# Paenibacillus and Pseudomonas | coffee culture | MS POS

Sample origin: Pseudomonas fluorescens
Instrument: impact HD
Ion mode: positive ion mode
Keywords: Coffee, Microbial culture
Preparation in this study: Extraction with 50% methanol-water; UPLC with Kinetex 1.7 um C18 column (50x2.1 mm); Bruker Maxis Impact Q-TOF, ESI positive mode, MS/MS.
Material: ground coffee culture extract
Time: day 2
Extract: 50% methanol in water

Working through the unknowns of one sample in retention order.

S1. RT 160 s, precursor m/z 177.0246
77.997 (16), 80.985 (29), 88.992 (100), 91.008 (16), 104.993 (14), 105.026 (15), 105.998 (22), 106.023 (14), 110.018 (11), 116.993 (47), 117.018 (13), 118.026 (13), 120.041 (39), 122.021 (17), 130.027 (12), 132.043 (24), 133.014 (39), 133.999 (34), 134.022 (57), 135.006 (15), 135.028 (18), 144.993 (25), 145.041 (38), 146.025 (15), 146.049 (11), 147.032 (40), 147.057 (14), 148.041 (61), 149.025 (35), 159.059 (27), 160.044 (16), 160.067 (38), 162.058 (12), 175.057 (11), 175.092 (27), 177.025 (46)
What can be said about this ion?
Probably not a sample metabolite as such: calcium adduct ion, CaC5H12NOCl+. (p = 0.59)

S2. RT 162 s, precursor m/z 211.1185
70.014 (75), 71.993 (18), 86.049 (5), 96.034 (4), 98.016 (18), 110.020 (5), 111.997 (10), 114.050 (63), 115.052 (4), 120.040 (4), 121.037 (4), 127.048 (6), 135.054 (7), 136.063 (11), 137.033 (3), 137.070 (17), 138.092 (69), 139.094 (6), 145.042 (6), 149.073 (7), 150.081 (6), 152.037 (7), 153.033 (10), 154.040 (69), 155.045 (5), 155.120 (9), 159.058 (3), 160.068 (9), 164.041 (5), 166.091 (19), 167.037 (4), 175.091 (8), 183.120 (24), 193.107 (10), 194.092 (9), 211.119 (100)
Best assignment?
Mass differences fit NH3 to 194.092, H2O to 193.107. Fragments with one fitting formula: 138.092 C8H12NO+.

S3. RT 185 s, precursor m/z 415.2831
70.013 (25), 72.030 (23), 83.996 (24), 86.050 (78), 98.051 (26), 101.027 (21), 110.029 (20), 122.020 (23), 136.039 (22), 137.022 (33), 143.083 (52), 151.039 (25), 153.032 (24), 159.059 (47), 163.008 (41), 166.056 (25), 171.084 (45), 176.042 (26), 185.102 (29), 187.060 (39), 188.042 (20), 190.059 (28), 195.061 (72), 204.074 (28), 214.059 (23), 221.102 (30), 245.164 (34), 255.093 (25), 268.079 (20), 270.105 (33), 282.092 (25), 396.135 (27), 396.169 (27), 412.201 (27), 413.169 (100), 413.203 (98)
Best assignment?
Best ion formula, uncertain: C24H40NaO4+. Much of the strong signal is not assigned to this ion.
